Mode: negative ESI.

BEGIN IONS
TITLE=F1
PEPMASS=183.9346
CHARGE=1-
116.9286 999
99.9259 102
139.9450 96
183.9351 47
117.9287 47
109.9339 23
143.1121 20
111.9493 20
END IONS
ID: Reads as inorganic or metal-containing ion. (p = 0.80). tR 1025 s. Energy setting: 30.

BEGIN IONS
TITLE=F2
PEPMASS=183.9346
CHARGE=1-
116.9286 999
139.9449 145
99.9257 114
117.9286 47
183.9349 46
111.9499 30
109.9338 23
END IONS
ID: Reads as inorganic or metal-containing ion. (p = 0.80). tR 1040 s. Energy setting: 30.

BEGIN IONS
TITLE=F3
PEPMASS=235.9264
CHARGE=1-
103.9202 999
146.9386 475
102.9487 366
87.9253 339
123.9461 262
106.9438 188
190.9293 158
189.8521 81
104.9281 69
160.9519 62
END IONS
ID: Reads as inorganic or metal-containing ion. (p = 0.80). tR 1106 s. Energy setting: 30.

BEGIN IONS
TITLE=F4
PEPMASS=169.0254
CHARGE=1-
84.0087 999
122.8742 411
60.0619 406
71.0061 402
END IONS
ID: The ion is C6H5N2O4-. Some main peaks are unassigned, so the spectrum may be mixed. tR 950 s. Energy setting: 30.

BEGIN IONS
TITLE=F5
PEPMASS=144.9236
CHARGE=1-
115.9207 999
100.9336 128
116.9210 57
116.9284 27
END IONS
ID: Reads as inorganic or metal-containing ion. A better scan would help confirm this. (p = 0.78). tR 1067 s. Energy setting: 30.

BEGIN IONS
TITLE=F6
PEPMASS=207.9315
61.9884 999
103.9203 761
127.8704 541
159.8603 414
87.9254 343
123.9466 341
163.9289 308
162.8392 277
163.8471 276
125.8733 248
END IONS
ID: Reads as inorganic or metal-containing ion. (p = 0.80) The spectrum may be mixed. tR 1096 s. Energy setting: 30.

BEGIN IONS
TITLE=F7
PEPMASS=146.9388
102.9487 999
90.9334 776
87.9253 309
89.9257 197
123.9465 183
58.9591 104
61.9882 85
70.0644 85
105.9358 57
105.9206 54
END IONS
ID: Reads as inorganic or metal-containing ion. (p = 0.80) The spectrum may be mixed. tR 1087 s. Energy setting: 30.

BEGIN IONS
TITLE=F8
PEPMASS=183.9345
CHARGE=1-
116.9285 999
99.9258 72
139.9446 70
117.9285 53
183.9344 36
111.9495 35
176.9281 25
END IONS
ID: Reads as inorganic or metal-containing ion. (p = 0.80). tR 1007 s. Energy setting: 30.

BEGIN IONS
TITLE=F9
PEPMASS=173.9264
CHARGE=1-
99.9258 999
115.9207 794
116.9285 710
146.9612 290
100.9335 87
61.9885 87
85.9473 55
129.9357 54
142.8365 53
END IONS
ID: Reads as inorganic or metal-containing ion. (p = 0.80). tR 1101 s. Energy setting: 30.

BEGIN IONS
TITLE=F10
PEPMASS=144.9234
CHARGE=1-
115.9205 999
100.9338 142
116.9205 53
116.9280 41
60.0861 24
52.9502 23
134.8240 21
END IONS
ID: Reads as inorganic or metal-containing ion. (p = 0.80). tR 897 s. Energy setting: 30.

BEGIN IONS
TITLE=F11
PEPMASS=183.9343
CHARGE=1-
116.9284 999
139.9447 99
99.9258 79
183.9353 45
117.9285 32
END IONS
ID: Reads as inorganic or metal-containing ion. (p = 0.80). tR 909 s. Energy setting: 30.

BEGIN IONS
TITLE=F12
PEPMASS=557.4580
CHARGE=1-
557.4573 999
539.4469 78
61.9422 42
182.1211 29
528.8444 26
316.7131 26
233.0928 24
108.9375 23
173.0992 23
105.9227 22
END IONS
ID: Tentative composition C36H61O4-. tR 1044 s. Energy setting: 30.

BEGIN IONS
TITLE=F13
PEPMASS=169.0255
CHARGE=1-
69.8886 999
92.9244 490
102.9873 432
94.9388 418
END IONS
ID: Tentative composition C6H5N2O4-. Some main peaks are unassigned, so the spectrum may be mixed. tR 983 s. Energy setting: 30.

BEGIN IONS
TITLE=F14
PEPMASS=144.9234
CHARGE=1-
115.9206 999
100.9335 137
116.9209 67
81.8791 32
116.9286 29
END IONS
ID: Reads as inorganic or metal-containing ion. (p = 0.80). tR 974 s. Energy setting: 30.

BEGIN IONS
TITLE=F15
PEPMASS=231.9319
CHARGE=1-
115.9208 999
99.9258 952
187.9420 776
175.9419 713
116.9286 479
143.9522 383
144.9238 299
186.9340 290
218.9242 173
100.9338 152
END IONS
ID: Reads as inorganic or metal-containing ion. (p = 0.80). tR 1097 s. Energy setting: 30.

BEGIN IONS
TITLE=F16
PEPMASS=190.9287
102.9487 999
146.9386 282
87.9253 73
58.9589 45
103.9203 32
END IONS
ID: Reads as inorganic or metal-containing ion. (p = 0.80). tR 1102 s. Energy setting: 30.

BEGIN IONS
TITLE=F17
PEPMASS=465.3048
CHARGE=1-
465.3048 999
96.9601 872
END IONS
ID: Tentatively cholesterol sulfate, CC(C)CCCC(C)C1CCC2C3CC=C4CC(OS(=O)(=O)O)CCC4(C)C3CCC12C or a related isomer (C27H46O4S, [M-H]-). Likely class: Steroids and steroid derivatives. (p = 0.64). tR 1081 s. Energy setting: 30.
Peak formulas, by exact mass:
- 96.9601: HO4S-
- 465.3048: precursor
Structure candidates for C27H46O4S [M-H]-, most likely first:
- cholesterol sulfate, CC(C)CCCC(C)C1CCC2C3CC=C4CC(OS(=O)(=O)O)CCC4(C)C3CCC12C, p=0.43
- CC(CCC(C)(C)C)C1CCC2C3CC=C4CC(OS(=O)(=O)O)CCC4(C)C3CCC12C, p=0.09
- CC(C)CCCC(C)C1CC2C3CC=C4CC(OS(=O)(=O)O)CCC4(C)C3CCC2(C)C1, p=0.08
- 5a-cholest-7-en-3b-ol sulfate, CC(C)CCCC(C)C1CCC2C3=CCC4CC(OS(=O)(=O)O)CCC4(C)C3CCC21C, p=0.03
- CCCCCCCCC1CCC2C3CC=C4CC(OS(=O)(=O)O)CCC4(C)C3CCC12C, p=0.03
- none of these, p=0.34

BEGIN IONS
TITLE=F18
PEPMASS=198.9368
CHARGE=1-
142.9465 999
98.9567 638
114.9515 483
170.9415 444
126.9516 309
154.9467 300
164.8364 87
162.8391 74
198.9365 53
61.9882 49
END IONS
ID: Reads as inorganic or metal-containing ion. (p = 0.80). tR 1101 s. Energy setting: 30.

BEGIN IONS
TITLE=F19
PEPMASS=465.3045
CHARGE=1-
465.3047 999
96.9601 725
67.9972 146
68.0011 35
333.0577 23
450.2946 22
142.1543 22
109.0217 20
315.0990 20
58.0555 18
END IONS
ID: Tentatively cholesterol sulfate, CC(C)CCCC(C)C1CCC2C3CC=C4CC(OS(=O)(=O)O)CCC4(C)C3CCC12C or a related isomer (C27H46O4S, [M-H]-). A better scan would help confirm this. (p = 0.59). tR 996 s. Energy setting: 30.
Peak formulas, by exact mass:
- 96.9601: HO4S-
- 465.3047: precursor
Structure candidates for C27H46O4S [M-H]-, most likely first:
- cholesterol sulfate, CC(C)CCCC(C)C1CCC2C3CC=C4CC(OS(=O)(=O)O)CCC4(C)C3CCC12C, p=0.37
- CC(CCC(C)(C)C)C1CCC2C3CC=C4CC(OS(=O)(=O)O)CCC4(C)C3CCC12C, p=0.09
- CC(C)CCCC(C)C1CC2C3CC=C4CC(OS(=O)(=O)O)CCC4(C)C3CCC2(C)C1, p=0.07
- 5a-cholest-7-en-3b-ol sulfate, CC(C)CCCC(C)C1CCC2C3=CCC4CC(OS(=O)(=O)O)CCC4(C)C3CCC21C, p=0.03
- CCCCCCCCC1CCC2C3CC=C4CC(OS(=O)(=O)O)CCC4(C)C3CCC12C, p=0.03
- none of these, p=0.41

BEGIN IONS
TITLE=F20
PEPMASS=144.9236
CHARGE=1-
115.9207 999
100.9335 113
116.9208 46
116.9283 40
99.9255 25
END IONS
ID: Reads as inorganic or metal-containing ion. (p = 0.80). tR 1051 s. Energy setting: 30.

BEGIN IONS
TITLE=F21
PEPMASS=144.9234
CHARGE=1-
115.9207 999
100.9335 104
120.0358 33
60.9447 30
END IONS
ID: Reads as inorganic or metal-containing ion. (p = 0.65). tR 943 s. Energy setting: 30.

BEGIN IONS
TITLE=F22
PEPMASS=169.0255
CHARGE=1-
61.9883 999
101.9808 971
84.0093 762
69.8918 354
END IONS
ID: Tentative composition C6H5N2O4-. (p = 0.78). tR 901 s. Energy setting: 30.
Peak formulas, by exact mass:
- 84.0093: C3H2NO2- (loss of C3H3NO2)

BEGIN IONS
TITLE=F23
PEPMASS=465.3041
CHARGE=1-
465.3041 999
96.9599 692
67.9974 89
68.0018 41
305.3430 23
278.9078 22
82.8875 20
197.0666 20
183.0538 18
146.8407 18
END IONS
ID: Likely cholesterol sulfate, CC(C)CCCC(C)C1CCC2C3CC=C4CC(OS(=O)(=O)O)CCC4(C)C3CCC12C or a close isomer (C27H46O4S, [M-H]-). A better scan would help confirm this. (p = 0.74). tR 934 s. Energy setting: 30.
Peak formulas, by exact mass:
- 96.9599: HO4S-
- 465.3041: precursor
Structure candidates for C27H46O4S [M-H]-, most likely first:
- cholesterol sulfate, CC(C)CCCC(C)C1CCC2C3CC=C4CC(OS(=O)(=O)O)CCC4(C)C3CCC12C, p=0.37
- CC(CCC(C)(C)C)C1CCC2C3CC=C4CC(OS(=O)(=O)O)CCC4(C)C3CCC12C, p=0.09
- CC(C)CCCC(C)C1CC2C3CC=C4CC(OS(=O)(=O)O)CCC4(C)C3CCC2(C)C1, p=0.06
- 5a-cholest-7-en-3b-ol sulfate, CC(C)CCCC(C)C1CCC2C3=CCC4CC(OS(=O)(=O)O)CCC4(C)C3CCC21C, p=0.04
- none of these, p=0.44

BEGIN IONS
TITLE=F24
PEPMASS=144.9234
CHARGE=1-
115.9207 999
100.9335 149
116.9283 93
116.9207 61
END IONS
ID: Reads as inorganic or metal-containing ion. (p = 0.80). tR 958 s. Energy setting: 30.

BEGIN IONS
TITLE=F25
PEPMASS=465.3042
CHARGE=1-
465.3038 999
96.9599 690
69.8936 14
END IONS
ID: Tentatively cholesterol sulfate, CC(C)CCCC(C)C1CCC2C3CC=C4CC(OS(=O)(=O)O)CCC4(C)C3CCC12C or a related isomer (C27H46O4S, [M-H]-). Likely class: Steroids and steroid derivatives. (p = 0.64). tR 950 s. Energy setting: 30.
Peak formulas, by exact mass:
- 96.9599: HO4S-
- 465.3038: precursor
Structure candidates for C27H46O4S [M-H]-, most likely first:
- cholesterol sulfate, CC(C)CCCC(C)C1CCC2C3CC=C4CC(OS(=O)(=O)O)CCC4(C)C3CCC12C, p=0.43
- CC(CCC(C)(C)C)C1CCC2C3CC=C4CC(OS(=O)(=O)O)CCC4(C)C3CCC12C, p=0.09
- CC(C)CCCC(C)C1CC2C3CC=C4CC(OS(=O)(=O)O)CCC4(C)C3CCC2(C)C1, p=0.07
- CC(C)CCCC(C)C1CCC2C3CC=C4CCCC(OS(=O)(=O)O)C4(C)C3CCC12C, p=0.04
- CCCCCCCCC1CCC2C3CC=C4CC(OS(=O)(=O)O)CCC4(C)C3CCC12C, p=0.03
- none of these, p=0.34

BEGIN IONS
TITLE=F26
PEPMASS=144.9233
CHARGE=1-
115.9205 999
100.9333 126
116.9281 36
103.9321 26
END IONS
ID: Reads as inorganic or metal-containing ion. (p = 0.80). tR 912 s. Energy setting: 30.

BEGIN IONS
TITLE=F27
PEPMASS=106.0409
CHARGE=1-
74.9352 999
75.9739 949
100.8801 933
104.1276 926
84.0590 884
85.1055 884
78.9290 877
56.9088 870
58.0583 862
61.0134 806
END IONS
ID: Tentative composition C5H4N3-. A better scan would help confirm this. Some main peaks are unassigned, so the spectrum may be mixed. The spectrum may be mixed. tR 942 s. Energy setting: 30.

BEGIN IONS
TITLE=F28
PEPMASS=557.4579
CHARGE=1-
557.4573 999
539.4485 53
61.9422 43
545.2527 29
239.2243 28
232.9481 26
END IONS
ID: The ion is C36H61O4-. tR 1028 s. Energy setting: 30.

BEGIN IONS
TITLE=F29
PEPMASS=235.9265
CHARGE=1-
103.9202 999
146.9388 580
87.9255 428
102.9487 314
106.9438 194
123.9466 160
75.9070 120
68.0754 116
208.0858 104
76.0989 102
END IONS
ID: Reads as inorganic or metal-containing ion. (p = 0.80). tR 1090 s. Energy setting: 30.

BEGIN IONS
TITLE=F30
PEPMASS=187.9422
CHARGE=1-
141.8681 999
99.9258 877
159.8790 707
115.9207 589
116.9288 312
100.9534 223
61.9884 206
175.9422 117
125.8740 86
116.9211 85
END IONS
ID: Reads as inorganic or metal-containing ion. (p = 0.80). tR 1099 s. Energy setting: 30.

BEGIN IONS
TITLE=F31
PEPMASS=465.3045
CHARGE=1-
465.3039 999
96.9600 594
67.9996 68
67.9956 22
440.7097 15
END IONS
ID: Likely cholesterol sulfate, CC(C)CCCC(C)C1CCC2C3CC=C4CC(OS(=O)(=O)O)CCC4(C)C3CCC12C or a close isomer (C27H46O4S, [M-H]-). (p = 0.83). tR 981 s. Energy setting: 30.
Peak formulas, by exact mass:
- 96.9600: HO4S-
- 465.3039: precursor
Structure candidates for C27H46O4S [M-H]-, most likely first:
- cholesterol sulfate, CC(C)CCCC(C)C1CCC2C3CC=C4CC(OS(=O)(=O)O)CCC4(C)C3CCC12C, p=0.33
- CC(CCC(C)(C)C)C1CCC2C3CC=C4CC(OS(=O)(=O)O)CCC4(C)C3CCC12C, p=0.06
- CC(C)CCCC(C)C1CC2C3CC=C4CC(OS(=O)(=O)O)CCC4(C)C3CCC2(C)C1, p=0.03
- CCC(C)CCC(C)C1CCC2C3CC=C4CC(OS(=O)(=O)O)CCC4(C)C3CCC12C (in silico), p=0.03
- none of these, p=0.55

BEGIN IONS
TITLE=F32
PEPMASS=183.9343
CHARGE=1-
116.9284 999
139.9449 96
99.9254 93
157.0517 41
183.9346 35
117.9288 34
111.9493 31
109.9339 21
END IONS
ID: Reads as inorganic or metal-containing ion. (p = 0.80). tR 952 s. Energy setting: 30.

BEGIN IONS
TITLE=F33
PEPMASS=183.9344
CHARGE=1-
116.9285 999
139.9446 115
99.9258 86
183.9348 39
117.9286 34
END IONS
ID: Reads as inorganic or metal-containing ion. (p = 0.80). tR 1056 s. Energy setting: 30.

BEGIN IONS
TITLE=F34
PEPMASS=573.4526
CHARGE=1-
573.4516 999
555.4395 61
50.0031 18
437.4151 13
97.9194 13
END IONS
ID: Tentative composition C36H61O5-. (p = 0.71). tR 930 s. Energy setting: 30.
Peak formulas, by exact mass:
- 437.4151: C32H53- (loss of C4H8O5)
- 555.4395: C36H59O4- (loss of H2O)
- 573.4516: precursor
Structure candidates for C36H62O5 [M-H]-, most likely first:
- CCCCCCCCC12OC(C)(CCC=C(C)CCCC(C)(O)CCCC(C)C(=O)O)CCC1=CC(O)C(C)=C2C, p=0.28
- CCCCCCCCOC1=C(C)C(C)C(O)C=C1CCC(C)CCCC(C)(O)CCCC(C)=CCC=C(C)C(=O)O, p=0.05
- none of these, p=0.67

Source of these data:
MS platform: Thermo Scientific Q Exactive Plus
